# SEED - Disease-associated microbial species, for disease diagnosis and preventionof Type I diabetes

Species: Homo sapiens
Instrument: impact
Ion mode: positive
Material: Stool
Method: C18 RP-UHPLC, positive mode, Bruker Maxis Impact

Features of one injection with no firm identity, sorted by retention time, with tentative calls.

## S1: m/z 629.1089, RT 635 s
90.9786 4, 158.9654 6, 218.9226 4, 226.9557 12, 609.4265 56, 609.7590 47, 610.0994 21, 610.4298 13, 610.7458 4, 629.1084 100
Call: Likely inorganic or metal-containing ion. This scan alone may not settle the call. Confidence 0.76.

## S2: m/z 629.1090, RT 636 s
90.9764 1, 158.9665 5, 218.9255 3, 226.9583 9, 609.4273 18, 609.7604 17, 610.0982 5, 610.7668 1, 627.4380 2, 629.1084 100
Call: Likely inorganic or metal-containing ion. This scan alone may not settle the call. Confidence 0.77.

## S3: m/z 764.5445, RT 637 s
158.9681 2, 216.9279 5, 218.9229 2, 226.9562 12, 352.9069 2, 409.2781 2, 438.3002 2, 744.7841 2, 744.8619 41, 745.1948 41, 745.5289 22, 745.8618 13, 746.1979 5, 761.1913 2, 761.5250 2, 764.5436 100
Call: Ion formula probably C45H75NNaO7+. This ion alone may not settle the call.
